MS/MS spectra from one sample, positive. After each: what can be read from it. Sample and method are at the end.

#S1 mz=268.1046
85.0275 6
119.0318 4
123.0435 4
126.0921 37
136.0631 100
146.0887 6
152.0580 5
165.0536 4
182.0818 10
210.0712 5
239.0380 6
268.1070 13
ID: [M+H]+ of C10H13N5O4; a weak lead is Adenosine, Nc1ncnc2c1ncn2C1OC(CO)C(O)C1O or something close to it. Retention 0.7 min.
Possible structures for C10H13N5O4 [M+H]+ (probability): Adenosine, Nc1ncnc2c1ncn2C1OC(CO)C(O)C1O: 0.26 | 2-(hydroxymethyl)-5-(2-imino-1H-purin-9-yl)oxolane-3,4-diol, N=c1nc2c(c[nH]1)ncn2C1OC(CO)C(O)C1O: 0.05 | 2-(6-aminopurin-9-yl)-5-(hydroxymethyl)oxolane-2,4-diol, Nc1ncnc2c1ncn2C1(O)CC(O)C(CO)O1: 0.04 | something else: 0.65
Peaks: 268.1070 precursor | 136.0631 C7H8N2O+• | 126.0921 C7H12NO+ | 123.0435 C7H7O2+

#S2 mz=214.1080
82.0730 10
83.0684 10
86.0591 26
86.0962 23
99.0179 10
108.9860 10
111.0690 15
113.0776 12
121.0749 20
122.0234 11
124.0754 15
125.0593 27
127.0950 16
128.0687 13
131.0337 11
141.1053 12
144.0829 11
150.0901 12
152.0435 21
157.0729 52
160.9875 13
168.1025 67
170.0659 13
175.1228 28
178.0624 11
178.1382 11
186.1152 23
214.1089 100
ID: Composition C10H16NO4+; not identified further. Retention 2.5 min.

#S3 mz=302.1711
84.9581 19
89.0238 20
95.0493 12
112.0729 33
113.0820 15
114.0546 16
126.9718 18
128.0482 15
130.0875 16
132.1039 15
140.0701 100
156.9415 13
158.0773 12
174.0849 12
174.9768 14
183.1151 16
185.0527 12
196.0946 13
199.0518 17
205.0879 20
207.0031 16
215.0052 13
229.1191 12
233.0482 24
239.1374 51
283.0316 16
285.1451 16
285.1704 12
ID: Neutral losses: NH3 to 285.1451. By mass alone: 114.0546 C5H8NO2+, 113.0820 C4H9N4+, 89.0238 C3H5O3+. Retention 1.4 min.

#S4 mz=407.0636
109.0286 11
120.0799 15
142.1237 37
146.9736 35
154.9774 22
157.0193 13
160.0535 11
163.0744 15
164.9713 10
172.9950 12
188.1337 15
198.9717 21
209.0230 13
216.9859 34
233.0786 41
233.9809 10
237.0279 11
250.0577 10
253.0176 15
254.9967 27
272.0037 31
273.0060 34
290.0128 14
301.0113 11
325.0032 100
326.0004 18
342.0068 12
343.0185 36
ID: By mass alone: 142.1237 C8H16NO+, 109.0286 C6H5O2+. Retention 0.9 min.

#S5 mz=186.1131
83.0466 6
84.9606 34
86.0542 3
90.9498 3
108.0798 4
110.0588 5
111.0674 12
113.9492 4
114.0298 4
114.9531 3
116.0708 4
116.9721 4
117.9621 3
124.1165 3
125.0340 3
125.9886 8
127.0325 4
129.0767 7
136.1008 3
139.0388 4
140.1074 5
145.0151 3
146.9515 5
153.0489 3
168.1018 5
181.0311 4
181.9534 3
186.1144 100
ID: Neutral losses: H2O to 168.1018, CH2O2 to 140.1074. By mass alone: 140.1074 C8H14NO+, 116.0708 C5H10NO2+. Retention 1.7 min.

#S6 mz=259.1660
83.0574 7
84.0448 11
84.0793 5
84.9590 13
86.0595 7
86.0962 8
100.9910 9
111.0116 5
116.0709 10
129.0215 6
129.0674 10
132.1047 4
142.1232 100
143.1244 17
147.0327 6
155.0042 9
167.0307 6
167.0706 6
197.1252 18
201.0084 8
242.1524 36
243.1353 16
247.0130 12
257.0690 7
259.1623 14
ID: Ion C12H23N2O4+, likely [M+H]+ of C12H22N2O4; structure open. Retention 1.2 min.
Peaks: 243.1353 C11H19N2O4+ | 167.0706 C9H11O3+ | 142.1232 C8H16NO+ | 116.0709 C5H10NO2+ | 86.0962 C5H12N+ | 86.0595 C4H8NO+ | 84.0448 C4H6NO+

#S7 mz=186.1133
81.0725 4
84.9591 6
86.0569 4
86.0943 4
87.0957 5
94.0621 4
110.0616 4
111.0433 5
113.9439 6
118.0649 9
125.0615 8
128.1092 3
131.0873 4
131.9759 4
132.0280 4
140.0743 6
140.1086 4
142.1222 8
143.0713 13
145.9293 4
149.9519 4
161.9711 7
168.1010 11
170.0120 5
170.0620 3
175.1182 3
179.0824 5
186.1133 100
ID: Composition C9H16NO3+; not identified further. Retention 2.4 min.

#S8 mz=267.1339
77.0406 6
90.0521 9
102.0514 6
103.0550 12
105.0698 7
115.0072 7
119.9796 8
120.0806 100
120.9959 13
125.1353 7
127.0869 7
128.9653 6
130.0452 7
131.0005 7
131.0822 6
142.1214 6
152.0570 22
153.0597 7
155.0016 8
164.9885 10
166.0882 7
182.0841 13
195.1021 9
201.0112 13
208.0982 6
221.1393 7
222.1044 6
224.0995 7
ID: By mass alone: 127.0869 C6H11N2O+, 120.0806 C8H10N+, 105.0698 C8H9+, 103.0550 C8H7+. Possible markers: 120.0806 (phenylalanine immonium). Retention 1.2 min.

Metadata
Species: Homo sapiens
Acquired on: maXis
Extract: 90% ethanol
Treatment: antibiotic use: <6 months
Material: stool
Clinical group: rotavirus vaccine responder
Cesarean delivery: No
Title: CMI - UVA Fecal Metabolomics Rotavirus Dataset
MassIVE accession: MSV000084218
